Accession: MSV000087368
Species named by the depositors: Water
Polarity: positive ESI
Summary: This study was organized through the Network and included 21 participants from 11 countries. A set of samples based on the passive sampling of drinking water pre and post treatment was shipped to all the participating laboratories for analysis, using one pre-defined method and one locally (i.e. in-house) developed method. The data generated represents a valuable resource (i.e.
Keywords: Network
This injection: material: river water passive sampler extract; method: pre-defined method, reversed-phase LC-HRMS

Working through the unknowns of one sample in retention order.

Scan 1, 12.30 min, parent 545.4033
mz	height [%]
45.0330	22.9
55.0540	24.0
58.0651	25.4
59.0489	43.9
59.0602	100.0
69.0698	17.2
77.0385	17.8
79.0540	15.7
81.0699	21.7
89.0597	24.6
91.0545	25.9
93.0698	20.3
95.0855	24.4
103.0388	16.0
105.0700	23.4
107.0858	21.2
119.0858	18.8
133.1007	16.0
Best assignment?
By mass alone: 119.0858 C9H11+, 107.0858 C8H11+, 105.0700 C8H9+, 103.0388 C4H7O3+, 95.0855 C7H11+, 93.0698 C7H9+, 91.0545 C7H7+, 89.0597 C4H9O2+, 81.0699 C6H9+, 79.0540 C6H7+, 77.0385 C6H5+, 69.0698 C5H9+, 59.0602 C2H7N2+, 59.0489 C3H7O+, 58.0651 C3H8N+, 55.0540 C4H7+. Often a marker: 91.0545 (benzyl or tropylium), 89.0597 (polyethylene glycol unit); isomers are possible. No formula scored well. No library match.

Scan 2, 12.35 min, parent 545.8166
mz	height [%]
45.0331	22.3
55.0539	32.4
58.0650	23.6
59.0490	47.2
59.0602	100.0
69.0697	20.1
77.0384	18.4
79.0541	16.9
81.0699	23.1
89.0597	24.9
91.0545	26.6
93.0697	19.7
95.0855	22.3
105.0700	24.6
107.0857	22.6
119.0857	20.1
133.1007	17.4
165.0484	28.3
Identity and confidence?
By mass alone: 119.0857 C9H11+, 107.0857 C8H11+, 105.0700 C8H9+, 95.0855 C7H11+, 93.0697 C7H9+, 91.0545 C7H7+, 89.0597 C4H9O2+, 81.0699 C6H9+, 79.0541 C6H7+, 77.0384 C6H5+, 69.0697 C5H9+, 59.0602 C2H7N2+, 59.0490 C3H7O+, 58.0650 C3H8N+, 55.0539 C4H7+, 45.0331 C2H5O+. Often a marker: 91.0545 (benzyl or tropylium), 89.0597 (polyethylene glycol unit); isomers are possible. No formula scored well. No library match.

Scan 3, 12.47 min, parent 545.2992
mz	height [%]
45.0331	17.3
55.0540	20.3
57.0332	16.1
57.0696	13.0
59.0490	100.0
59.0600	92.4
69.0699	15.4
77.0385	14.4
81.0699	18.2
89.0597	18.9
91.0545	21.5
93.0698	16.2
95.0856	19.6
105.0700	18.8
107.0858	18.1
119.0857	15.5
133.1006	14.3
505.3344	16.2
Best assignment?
By mass alone: 119.0857 C9H11+, 107.0858 C8H11+, 105.0700 C8H9+, 95.0856 C7H11+, 93.0698 C7H9+, 91.0545 C7H7+, 89.0597 C4H9O2+, 81.0699 C6H9+, 77.0385 C6H5+, 69.0699 C5H9+, 59.0600 C2H7N2+, 59.0490 C3H7O+, 57.0696 C4H9+, 57.0332 C3H5O+, 55.0540 C4H7+, 45.0331 C2H5O+. Often a marker: 91.0545 (benzyl or tropylium), 89.0597 (polyethylene glycol unit); isomers are possible. No formula scored well. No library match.

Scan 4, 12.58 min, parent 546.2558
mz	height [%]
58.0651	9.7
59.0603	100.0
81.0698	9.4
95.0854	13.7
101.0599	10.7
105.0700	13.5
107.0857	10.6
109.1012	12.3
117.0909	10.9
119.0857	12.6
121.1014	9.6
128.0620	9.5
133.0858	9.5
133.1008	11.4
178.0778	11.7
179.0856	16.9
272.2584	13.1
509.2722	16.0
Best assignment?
By mass alone: 121.1014 C9H13+, 119.0857 C9H11+, 117.0909 C6H13O2+, 109.1012 C8H13+, 107.0857 C8H11+, 105.0700 C8H9+, 101.0599 C5H9O2+, 95.0854 C7H11+, 81.0698 C6H9+, 59.0603 C2H7N2+, 58.0651 C3H8N+. No formula scored well. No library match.

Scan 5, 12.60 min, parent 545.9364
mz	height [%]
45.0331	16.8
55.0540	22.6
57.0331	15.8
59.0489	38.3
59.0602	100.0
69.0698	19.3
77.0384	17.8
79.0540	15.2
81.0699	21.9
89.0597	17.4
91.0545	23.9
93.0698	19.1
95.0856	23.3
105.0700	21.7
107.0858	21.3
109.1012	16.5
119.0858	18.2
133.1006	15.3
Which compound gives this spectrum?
By mass alone: 119.0858 C9H11+, 109.1012 C8H13+, 107.0858 C8H11+, 105.0700 C8H9+, 95.0856 C7H11+, 93.0698 C7H9+, 91.0545 C7H7+, 89.0597 C4H9O2+, 81.0699 C6H9+, 79.0540 C6H7+, 77.0384 C6H5+, 69.0698 C5H9+, 59.0602 C2H7N2+, 59.0489 C3H7O+, 57.0331 C3H5O+, 55.0540 C4H7+, 45.0331 C2H5O+. Often a marker: 91.0545 (benzyl or tropylium), 89.0597 (polyethylene glycol unit); isomers are possible. No formula scored well. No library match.

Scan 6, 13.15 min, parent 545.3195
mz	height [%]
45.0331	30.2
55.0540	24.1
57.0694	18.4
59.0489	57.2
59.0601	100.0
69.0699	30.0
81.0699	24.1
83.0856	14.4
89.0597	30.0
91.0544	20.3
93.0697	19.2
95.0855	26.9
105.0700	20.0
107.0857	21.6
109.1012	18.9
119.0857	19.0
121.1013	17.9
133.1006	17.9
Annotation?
By mass alone: 121.1013 C9H13+, 119.0857 C9H11+, 109.1012 C8H13+, 107.0857 C8H11+, 105.0700 C8H9+, 95.0855 C7H11+, 93.0697 C7H9+, 91.0544 C7H7+, 89.0597 C4H9O2+, 83.0856 C6H11+, 81.0699 C6H9+, 69.0699 C5H9+, 59.0601 C2H7N2+, 59.0489 C3H7O+, 55.0540 C4H7+, 45.0331 C2H5O+. Often a marker: 91.0544 (benzyl or tropylium), 89.0597 (polyethylene glycol unit); isomers are possible. Formula candidates: C28H46N2NaO7+, score 0.24. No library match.

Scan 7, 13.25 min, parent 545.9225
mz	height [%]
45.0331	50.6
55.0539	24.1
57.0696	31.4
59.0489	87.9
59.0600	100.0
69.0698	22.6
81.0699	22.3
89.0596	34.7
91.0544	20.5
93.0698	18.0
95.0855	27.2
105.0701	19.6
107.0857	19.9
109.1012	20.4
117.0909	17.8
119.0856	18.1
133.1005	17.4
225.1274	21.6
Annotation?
By mass alone: 119.0856 C9H11+, 117.0909 C6H13O2+, 109.1012 C8H13+, 107.0857 C8H11+, 105.0701 C8H9+, 95.0855 C7H11+, 93.0698 C7H9+, 91.0544 C7H7+, 89.0596 C4H9O2+, 81.0699 C6H9+, 69.0698 C5H9+, 59.0600 C2H7N2+, 59.0489 C3H7O+, 57.0696 C4H9+, 55.0539 C4H7+, 45.0331 C2H5O+. Often a marker: 91.0544 (benzyl or tropylium), 89.0596 (polyethylene glycol unit); isomers are possible. No formula scored well. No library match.

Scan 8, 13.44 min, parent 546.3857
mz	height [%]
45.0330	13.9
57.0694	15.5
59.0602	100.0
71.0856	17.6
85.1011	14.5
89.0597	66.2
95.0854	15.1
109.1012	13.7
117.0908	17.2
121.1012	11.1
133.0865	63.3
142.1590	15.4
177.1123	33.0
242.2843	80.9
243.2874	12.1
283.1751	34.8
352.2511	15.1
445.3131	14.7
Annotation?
By mass alone: 142.1590 C9H20N+, 121.1012 C9H13+, 117.0908 C6H13O2+, 109.1012 C8H13+, 95.0854 C7H11+, 89.0597 C4H9O2+, 85.1011 C6H13+, 71.0856 C5H11+, 59.0602 C2H7N2+. Often a marker: 89.0597 (polyethylene glycol unit); isomers are possible. No formula scored well. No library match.

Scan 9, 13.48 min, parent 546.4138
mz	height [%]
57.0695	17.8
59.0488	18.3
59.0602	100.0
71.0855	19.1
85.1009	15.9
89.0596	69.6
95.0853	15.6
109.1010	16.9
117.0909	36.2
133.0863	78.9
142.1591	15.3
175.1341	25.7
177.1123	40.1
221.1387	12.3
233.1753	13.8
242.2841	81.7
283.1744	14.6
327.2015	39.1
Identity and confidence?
By mass alone: 142.1591 C9H20N+, 117.0909 C6H13O2+, 109.1010 C8H13+, 95.0853 C7H11+, 89.0596 C4H9O2+, 85.1009 C6H13+, 71.0855 C5H11+, 59.0602 C2H7N2+, 59.0488 C3H7O+, 57.0695 C4H9+. Often a marker: 89.0596 (polyethylene glycol unit); isomers are possible. No formula scored well. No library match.

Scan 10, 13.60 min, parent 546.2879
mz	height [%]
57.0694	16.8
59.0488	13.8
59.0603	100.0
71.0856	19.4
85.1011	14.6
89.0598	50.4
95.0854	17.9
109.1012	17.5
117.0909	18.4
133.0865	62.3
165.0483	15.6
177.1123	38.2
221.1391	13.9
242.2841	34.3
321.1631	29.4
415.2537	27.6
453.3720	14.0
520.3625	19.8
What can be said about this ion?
By mass alone: 117.0909 C6H13O2+, 109.1012 C8H13+, 95.0854 C7H11+, 89.0598 C4H9O2+, 85.1011 C6H13+, 71.0856 C5H11+, 59.0603 C2H7N2+, 59.0488 C3H7O+. Often a marker: 89.0598 (polyethylene glycol unit); isomers are possible. No formula scored well. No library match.

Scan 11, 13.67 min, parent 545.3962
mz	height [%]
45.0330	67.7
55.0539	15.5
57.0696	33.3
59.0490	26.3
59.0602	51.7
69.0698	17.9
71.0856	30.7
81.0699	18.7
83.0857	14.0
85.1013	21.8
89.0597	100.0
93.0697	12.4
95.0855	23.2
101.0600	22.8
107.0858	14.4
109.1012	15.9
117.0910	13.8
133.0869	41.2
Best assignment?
By mass alone: 117.0910 C6H13O2+, 109.1012 C8H13+, 107.0858 C8H11+, 101.0600 C5H9O2+, 95.0855 C7H11+, 93.0697 C7H9+, 89.0597 C4H9O2+, 85.1013 C6H13+, 83.0857 C6H11+, 81.0699 C6H9+, 71.0856 C5H11+, 69.0698 C5H9+, 59.0602 C2H7N2+, 59.0490 C3H7O+, 57.0696 C4H9+, 55.0539 C4H7+. Often a marker: 89.0597 (polyethylene glycol unit); isomers are possible. No formula scored well. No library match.

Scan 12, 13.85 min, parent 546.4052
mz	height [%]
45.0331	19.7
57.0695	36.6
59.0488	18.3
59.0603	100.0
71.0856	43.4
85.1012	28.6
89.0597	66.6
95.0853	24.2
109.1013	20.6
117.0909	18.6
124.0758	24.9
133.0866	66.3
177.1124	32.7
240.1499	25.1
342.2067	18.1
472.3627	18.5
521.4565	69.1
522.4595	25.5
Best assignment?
By mass alone: 124.0758 C7H10NO+, 117.0909 C6H13O2+, 109.1013 C8H13+, 95.0853 C7H11+, 89.0597 C4H9O2+, 85.1012 C6H13+, 71.0856 C5H11+, 59.0603 C2H7N2+, 59.0488 C3H7O+, 57.0695 C4H9+, 45.0331 C2H5O+. Often a marker: 89.0597 (polyethylene glycol unit); isomers are possible. No formula scored well. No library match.

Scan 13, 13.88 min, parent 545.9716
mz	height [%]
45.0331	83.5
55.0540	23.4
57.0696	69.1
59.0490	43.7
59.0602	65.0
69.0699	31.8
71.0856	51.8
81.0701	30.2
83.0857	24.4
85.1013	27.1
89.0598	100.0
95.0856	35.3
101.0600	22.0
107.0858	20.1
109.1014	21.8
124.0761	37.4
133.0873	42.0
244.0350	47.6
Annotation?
By mass alone: 124.0761 C7H10NO+, 109.1014 C8H13+, 107.0858 C8H11+, 101.0600 C5H9O2+, 95.0856 C7H11+, 89.0598 C4H9O2+, 85.1013 C6H13+, 83.0857 C6H11+, 81.0701 C6H9+, 71.0856 C5H11+, 69.0699 C5H9+, 59.0602 C2H7N2+, 59.0490 C3H7O+, 57.0696 C4H9+, 55.0540 C4H7+, 45.0331 C2H5O+. Often a marker: 89.0598 (polyethylene glycol unit); isomers are possible. No formula scored well. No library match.

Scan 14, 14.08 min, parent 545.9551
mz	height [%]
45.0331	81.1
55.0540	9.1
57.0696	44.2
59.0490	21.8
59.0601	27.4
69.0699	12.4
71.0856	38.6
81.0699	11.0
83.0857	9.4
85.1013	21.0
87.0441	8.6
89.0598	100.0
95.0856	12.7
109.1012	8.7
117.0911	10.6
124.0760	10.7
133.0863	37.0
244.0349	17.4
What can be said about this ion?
By mass alone: 124.0760 C7H10NO+, 117.0911 C6H13O2+, 109.1012 C8H13+, 95.0856 C7H11+, 89.0598 C4H9O2+, 87.0441 C4H7O2+, 85.1013 C6H13+, 83.0857 C6H11+, 81.0699 C6H9+, 71.0856 C5H11+, 69.0699 C5H9+, 59.0601 C2H7N2+, 59.0490 C3H7O+, 57.0696 C4H9+, 55.0540 C4H7+, 45.0331 C2H5O+. Often a marker: 89.0598 (polyethylene glycol unit); isomers are possible. No formula scored well. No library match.

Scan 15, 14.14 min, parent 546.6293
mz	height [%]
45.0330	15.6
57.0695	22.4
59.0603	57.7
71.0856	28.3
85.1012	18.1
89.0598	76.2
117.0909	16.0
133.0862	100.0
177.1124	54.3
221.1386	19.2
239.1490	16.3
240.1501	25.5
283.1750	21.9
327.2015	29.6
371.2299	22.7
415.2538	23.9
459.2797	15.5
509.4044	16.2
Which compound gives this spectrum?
By mass alone: 117.0909 C6H13O2+, 89.0598 C4H9O2+, 85.1012 C6H13+, 71.0856 C5H11+, 59.0603 C2H7N2+, 57.0695 C4H9+. Often a marker: 89.0598 (polyethylene glycol unit); isomers are possible. No formula scored well. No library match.

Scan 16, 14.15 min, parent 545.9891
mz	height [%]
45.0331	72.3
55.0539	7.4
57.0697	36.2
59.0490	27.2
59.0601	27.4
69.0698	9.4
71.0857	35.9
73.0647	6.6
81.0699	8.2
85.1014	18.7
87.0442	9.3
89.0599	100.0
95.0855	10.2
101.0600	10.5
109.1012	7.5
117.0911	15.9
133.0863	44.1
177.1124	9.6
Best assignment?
By mass alone: 117.0911 C6H13O2+, 109.1012 C8H13+, 101.0600 C5H9O2+, 95.0855 C7H11+, 89.0599 C4H9O2+, 87.0442 C4H7O2+, 85.1014 C6H13+, 81.0699 C6H9+, 73.0647 C4H9O+, 71.0857 C5H11+, 69.0698 C5H9+, 59.0601 C2H7N2+, 59.0490 C3H7O+, 57.0697 C4H9+, 55.0539 C4H7+, 45.0331 C2H5O+. Often a marker: 89.0599 (polyethylene glycol unit); isomers are possible. No formula scored well. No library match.

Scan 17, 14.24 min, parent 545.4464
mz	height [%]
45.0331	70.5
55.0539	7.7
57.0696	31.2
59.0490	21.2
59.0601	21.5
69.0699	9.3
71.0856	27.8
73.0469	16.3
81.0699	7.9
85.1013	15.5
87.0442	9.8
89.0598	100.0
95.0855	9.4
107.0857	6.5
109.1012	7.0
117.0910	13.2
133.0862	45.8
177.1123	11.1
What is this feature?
By mass alone: 117.0910 C6H13O2+, 109.1012 C8H13+, 107.0857 C8H11+, 95.0855 C7H11+, 89.0598 C4H9O2+, 87.0442 C4H7O2+, 85.1013 C6H13+, 81.0699 C6H9+, 71.0856 C5H11+, 69.0699 C5H9+, 59.0601 C2H7N2+, 59.0490 C3H7O+, 57.0696 C4H9+, 55.0539 C4H7+, 45.0331 C2H5O+. Often a marker: 89.0598 (polyethylene glycol unit); isomers are possible. No formula scored well. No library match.

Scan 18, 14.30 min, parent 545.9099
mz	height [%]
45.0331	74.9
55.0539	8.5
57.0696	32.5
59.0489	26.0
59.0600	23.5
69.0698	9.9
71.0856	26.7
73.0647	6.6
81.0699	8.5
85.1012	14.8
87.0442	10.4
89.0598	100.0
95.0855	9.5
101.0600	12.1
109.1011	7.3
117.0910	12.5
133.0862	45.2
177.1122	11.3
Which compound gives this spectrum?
By mass alone: 117.0910 C6H13O2+, 109.1011 C8H13+, 101.0600 C5H9O2+, 95.0855 C7H11+, 89.0598 C4H9O2+, 87.0442 C4H7O2+, 85.1012 C6H13+, 81.0699 C6H9+, 73.0647 C4H9O+, 71.0856 C5H11+, 69.0698 C5H9+, 59.0600 C2H7N2+, 59.0489 C3H7O+, 57.0696 C4H9+, 55.0539 C4H7+, 45.0331 C2H5O+. Often a marker: 89.0598 (polyethylene glycol unit); isomers are possible. No formula scored well. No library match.

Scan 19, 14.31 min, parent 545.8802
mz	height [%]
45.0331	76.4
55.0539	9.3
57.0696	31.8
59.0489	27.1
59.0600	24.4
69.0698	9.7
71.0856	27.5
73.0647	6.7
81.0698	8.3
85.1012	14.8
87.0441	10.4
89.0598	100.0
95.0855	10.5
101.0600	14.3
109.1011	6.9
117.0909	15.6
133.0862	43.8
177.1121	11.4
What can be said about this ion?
By mass alone: 117.0909 C6H13O2+, 109.1011 C8H13+, 101.0600 C5H9O2+, 95.0855 C7H11+, 89.0598 C4H9O2+, 87.0441 C4H7O2+, 85.1012 C6H13+, 81.0698 C6H9+, 73.0647 C4H9O+, 71.0856 C5H11+, 69.0698 C5H9+, 59.0600 C2H7N2+, 59.0489 C3H7O+, 57.0696 C4H9+, 55.0539 C4H7+, 45.0331 C2H5O+. Often a marker: 89.0598 (polyethylene glycol unit); isomers are possible. No formula scored well. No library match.

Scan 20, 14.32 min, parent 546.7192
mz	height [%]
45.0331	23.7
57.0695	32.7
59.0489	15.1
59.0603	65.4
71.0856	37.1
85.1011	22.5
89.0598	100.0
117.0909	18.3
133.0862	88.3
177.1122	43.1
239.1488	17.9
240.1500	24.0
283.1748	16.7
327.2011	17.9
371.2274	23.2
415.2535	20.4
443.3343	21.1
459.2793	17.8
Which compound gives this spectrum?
By mass alone: 117.0909 C6H13O2+, 89.0598 C4H9O2+, 85.1011 C6H13+, 71.0856 C5H11+, 59.0603 C2H7N2+, 59.0489 C3H7O+, 57.0695 C4H9+, 45.0331 C2H5O+. Often a marker: 89.0598 (polyethylene glycol unit); isomers are possible. No formula scored well. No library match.

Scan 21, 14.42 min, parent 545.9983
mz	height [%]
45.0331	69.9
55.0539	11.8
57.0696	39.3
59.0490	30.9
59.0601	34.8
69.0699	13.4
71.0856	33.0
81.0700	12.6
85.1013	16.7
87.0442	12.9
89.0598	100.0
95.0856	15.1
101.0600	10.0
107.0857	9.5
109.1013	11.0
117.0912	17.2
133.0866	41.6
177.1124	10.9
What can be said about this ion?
By mass alone: 117.0912 C6H13O2+, 109.1013 C8H13+, 107.0857 C8H11+, 101.0600 C5H9O2+, 95.0856 C7H11+, 89.0598 C4H9O2+, 87.0442 C4H7O2+, 85.1013 C6H13+, 81.0700 C6H9+, 71.0856 C5H11+, 69.0699 C5H9+, 59.0601 C2H7N2+, 59.0490 C3H7O+, 57.0696 C4H9+, 55.0539 C4H7+, 45.0331 C2H5O+. Often a marker: 89.0598 (polyethylene glycol unit); isomers are possible. No formula scored well. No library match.

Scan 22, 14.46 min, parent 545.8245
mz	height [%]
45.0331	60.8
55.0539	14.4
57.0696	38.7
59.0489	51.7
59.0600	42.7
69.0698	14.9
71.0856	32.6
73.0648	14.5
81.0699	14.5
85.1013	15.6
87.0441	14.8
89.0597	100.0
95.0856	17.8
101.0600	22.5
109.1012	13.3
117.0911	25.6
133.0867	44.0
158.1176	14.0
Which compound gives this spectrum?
By mass alone: 158.1176 C8H16NO2+, 117.0911 C6H13O2+, 109.1012 C8H13+, 101.0600 C5H9O2+, 95.0856 C7H11+, 89.0597 C4H9O2+, 87.0441 C4H7O2+, 85.1013 C6H13+, 81.0699 C6H9+, 73.0648 C4H9O+, 71.0856 C5H11+, 69.0698 C5H9+, 59.0600 C2H7N2+, 59.0489 C3H7O+, 57.0696 C4H9+, 55.0539 C4H7+, 45.0331 C2H5O+. Often a marker: 89.0597 (polyethylene glycol unit); isomers are possible. No formula scored well. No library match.

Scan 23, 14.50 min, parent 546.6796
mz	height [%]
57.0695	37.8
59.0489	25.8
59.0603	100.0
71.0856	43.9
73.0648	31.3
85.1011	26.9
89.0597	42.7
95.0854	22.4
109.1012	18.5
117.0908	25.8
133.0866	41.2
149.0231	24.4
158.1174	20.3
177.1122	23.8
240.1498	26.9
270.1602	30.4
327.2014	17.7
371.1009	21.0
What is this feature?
By mass alone: 158.1174 C8H16NO2+, 149.0231 C8H5O3+, 117.0908 C6H13O2+, 109.1012 C8H13+, 95.0854 C7H11+, 89.0597 C4H9O2+, 85.1011 C6H13+, 73.0648 C4H9O+, 71.0856 C5H11+, 59.0603 C2H7N2+, 59.0489 C3H7O+, 57.0695 C4H9+. Often a marker: 149.0231 (phthalate), 89.0597 (polyethylene glycol unit); isomers are possible. No formula scored well. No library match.

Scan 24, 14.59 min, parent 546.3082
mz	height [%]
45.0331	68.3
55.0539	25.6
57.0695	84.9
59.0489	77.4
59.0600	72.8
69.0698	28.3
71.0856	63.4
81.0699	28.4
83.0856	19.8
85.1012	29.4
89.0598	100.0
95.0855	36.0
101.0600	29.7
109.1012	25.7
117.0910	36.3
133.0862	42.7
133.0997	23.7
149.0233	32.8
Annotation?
By mass alone: 117.0910 C6H13O2+, 109.1012 C8H13+, 101.0600 C5H9O2+, 95.0855 C7H11+, 89.0598 C4H9O2+, 85.1012 C6H13+, 83.0856 C6H11+, 81.0699 C6H9+, 71.0856 C5H11+, 69.0698 C5H9+, 59.0600 C2H7N2+, 59.0489 C3H7O+, 57.0695 C4H9+, 55.0539 C4H7+, 45.0331 C2H5O+. Often a marker: 89.0598 (polyethylene glycol unit); isomers are possible. No formula scored well. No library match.

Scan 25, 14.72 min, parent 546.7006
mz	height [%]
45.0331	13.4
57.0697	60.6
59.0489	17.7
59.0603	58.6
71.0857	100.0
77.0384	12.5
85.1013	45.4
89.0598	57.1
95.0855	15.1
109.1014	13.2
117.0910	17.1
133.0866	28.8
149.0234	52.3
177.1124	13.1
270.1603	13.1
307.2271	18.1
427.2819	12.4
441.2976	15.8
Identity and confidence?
By mass alone: 117.0910 C6H13O2+, 109.1014 C8H13+, 95.0855 C7H11+, 89.0598 C4H9O2+, 85.1013 C6H13+, 77.0384 C6H5+, 71.0857 C5H11+, 59.0603 C2H7N2+, 59.0489 C3H7O+, 57.0697 C4H9+, 45.0331 C2H5O+. Often a marker: 89.0598 (polyethylene glycol unit); isomers are possible. No formula scored well. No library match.
